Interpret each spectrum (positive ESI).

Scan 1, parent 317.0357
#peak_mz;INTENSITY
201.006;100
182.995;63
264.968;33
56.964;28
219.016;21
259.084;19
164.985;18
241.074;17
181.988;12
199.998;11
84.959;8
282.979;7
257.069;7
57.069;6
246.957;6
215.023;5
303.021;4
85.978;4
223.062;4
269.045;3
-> Likely calcium adduct ion: CaC11H17O6S+. Estimated probability 0.57. Observed at 11.4 min.

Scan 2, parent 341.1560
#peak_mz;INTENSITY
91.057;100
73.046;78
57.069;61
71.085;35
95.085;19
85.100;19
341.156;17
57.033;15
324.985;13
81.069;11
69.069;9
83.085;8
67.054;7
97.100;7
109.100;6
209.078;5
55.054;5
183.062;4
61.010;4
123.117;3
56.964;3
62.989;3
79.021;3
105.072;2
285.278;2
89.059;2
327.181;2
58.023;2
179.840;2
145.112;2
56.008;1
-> Best ion formula, uncertain: C15H26NaO7+. The call may need more than this one scan. Observed at 11.4 min.

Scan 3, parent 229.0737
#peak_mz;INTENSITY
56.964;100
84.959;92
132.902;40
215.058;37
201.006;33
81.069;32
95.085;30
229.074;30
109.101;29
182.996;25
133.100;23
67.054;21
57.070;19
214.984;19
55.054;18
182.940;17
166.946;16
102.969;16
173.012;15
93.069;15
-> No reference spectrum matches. Formula: undetermined. Fragments with one fitting formula: 109.101 C8H13+, 95.085 C7H11+, 93.069 C7H9+, 81.069 C6H9+, 67.054 C5H7+, 57.070 C4H9+, 55.054 C4H7+. Observed at 11.5 min.

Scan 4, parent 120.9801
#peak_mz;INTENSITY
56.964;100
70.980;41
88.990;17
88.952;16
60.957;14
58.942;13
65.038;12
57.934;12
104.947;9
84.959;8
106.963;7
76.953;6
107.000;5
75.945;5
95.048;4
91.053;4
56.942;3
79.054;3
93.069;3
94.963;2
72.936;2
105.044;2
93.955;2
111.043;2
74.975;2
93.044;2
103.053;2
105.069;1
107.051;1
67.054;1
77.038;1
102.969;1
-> Likely inorganic or metal-containing ion. Estimated probability 0.80. Observed at 11.4 min.

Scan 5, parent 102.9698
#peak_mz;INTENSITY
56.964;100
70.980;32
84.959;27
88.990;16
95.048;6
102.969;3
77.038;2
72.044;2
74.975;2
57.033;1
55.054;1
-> Likely calcium adduct ion: CaCH3O3+. Estimated probability 0.91. Observed at 11.4 min.

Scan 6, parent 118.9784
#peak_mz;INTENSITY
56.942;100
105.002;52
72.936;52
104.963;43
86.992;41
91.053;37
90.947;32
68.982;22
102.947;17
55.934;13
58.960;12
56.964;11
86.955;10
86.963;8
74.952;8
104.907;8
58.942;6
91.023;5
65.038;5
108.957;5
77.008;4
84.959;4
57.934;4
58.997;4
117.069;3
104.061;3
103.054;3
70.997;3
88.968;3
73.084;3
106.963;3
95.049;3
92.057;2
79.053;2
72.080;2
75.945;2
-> Likely iron adduct ion: FeC2H7O2+. Estimated probability 0.97. Observed at 11.5 min.

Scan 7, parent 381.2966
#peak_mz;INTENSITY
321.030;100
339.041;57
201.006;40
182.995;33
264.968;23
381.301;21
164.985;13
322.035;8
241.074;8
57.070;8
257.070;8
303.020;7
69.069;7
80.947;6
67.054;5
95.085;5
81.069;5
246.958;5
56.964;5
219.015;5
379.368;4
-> Composition C21H42NaO4+; not identified further. This ion alone may not settle the call. Much of the strong signal is not assigned to this ion. Observed at 11.4 min.

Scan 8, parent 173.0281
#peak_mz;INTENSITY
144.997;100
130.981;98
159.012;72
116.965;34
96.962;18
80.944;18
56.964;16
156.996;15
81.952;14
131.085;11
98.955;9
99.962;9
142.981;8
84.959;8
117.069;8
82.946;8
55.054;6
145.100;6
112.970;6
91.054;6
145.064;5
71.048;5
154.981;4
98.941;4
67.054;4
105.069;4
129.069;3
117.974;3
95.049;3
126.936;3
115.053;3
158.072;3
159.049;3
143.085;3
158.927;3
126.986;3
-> Likely inorganic or metal-containing ion. A better scan would help confirm this. Estimated probability 0.78. Observed at 11.4 min.

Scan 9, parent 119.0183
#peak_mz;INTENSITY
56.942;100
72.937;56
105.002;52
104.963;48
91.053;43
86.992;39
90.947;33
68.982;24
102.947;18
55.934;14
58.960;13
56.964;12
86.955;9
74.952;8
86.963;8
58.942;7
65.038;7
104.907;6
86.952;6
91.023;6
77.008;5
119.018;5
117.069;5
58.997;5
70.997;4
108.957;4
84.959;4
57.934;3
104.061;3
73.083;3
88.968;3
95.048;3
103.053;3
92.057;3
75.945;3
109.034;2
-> Likely inorganic or metal-containing ion. Estimated probability 0.80. Observed at 11.5 min.

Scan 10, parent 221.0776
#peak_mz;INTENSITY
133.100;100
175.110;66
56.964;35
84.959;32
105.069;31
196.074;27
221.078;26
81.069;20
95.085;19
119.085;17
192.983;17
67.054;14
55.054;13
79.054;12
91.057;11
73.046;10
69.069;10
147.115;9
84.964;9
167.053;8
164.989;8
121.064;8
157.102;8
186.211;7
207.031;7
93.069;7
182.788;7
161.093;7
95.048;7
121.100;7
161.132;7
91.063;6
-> Best ion formula, uncertain: C10H14NaO4+. This ion alone may not settle the call. Estimated probability 0.68. Observed at 11.4 min.
Fragment ions: m/z 55.054 C4H7+; m/z 67.054 C5H7+; m/z 69.069 C5H9+; m/z 79.054 C6H7+; m/z 81.069 C6H9+; m/z 93.069 C7H9+; m/z 95.048 C6H7O+; m/z 95.085 C7H11+; m/z 105.069 C8H9+; m/z 119.085 C9H11+; m/z 121.064 C8H9O+; m/z 221.078 C10H14NaO4+ precursor

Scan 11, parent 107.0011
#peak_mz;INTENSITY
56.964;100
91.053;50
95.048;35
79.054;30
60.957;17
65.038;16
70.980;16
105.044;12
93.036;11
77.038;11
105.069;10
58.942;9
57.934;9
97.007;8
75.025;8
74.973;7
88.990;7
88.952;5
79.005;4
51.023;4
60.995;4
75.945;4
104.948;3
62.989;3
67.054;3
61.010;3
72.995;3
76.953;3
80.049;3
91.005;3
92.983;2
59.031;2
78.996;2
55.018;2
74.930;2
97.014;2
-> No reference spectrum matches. Formula: undetermined. Neutral losses: 2 H2O to 70.980. Observed at 11.4 min.

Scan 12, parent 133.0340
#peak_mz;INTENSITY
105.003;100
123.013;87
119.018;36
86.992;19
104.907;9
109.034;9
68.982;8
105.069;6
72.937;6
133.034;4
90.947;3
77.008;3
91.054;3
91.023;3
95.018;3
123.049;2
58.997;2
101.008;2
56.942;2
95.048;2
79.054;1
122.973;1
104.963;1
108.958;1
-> Likely magnesium adduct ion: MgC3H9O4+. Estimated probability 0.97. Observed at 11.5 min.

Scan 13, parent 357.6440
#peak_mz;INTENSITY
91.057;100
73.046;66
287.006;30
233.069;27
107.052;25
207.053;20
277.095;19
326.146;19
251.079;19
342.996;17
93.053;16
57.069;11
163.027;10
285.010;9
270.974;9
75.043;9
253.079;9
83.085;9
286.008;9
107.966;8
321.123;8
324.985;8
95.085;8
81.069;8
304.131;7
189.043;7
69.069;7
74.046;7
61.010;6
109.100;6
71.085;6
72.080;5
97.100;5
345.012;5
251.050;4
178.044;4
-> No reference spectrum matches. Formula: undetermined. Fragments with one fitting formula: 109.100 C8H13+, 95.085 C7H11+, 83.085 C6H11+, 81.069 C6H9+, 75.043 C3H7O2+, 72.080 C4H10N+, 71.085 C5H11+, 69.069 C5H9+, 57.069 C4H9+. Observed at 11.4 min.

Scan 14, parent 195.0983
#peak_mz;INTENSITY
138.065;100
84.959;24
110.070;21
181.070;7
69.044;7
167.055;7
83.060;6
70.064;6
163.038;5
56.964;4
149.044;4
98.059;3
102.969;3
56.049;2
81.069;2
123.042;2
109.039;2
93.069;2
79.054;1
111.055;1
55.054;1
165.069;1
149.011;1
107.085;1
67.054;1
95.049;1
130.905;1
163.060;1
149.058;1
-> Best ion formula, uncertain: C9H16NaO3+. This ion alone may not settle the call. Observed at 11.4 min.

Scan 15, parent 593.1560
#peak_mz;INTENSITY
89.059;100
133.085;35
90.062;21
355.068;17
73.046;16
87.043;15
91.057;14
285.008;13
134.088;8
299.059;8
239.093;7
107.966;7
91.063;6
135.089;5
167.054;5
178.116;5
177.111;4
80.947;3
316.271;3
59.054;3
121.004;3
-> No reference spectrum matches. Formula: undetermined. Fragments with one fitting formula: 133.085 C6H13O3+, 89.059 C4H9O2+, 87.043 C4H7O2+. Observed at 11.4 min.

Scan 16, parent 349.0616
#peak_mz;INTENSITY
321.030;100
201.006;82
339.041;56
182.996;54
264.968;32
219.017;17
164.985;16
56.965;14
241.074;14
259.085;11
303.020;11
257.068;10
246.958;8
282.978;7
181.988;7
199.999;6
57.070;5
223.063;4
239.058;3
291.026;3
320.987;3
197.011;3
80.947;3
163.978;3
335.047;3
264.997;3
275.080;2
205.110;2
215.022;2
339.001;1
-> Likely metal adduct ion. Estimated probability 0.59. Observed at 11.4 min.

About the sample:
Sample origin: Homo sapiens
MS platform: Orbitrap Fusion Lumos
Method: C18 HSS T3, positive mode
Group: suite 2 material B
Extract: cold ethanol protein precipitation
Material: plasma (NIST RM 8231 suite)
Study: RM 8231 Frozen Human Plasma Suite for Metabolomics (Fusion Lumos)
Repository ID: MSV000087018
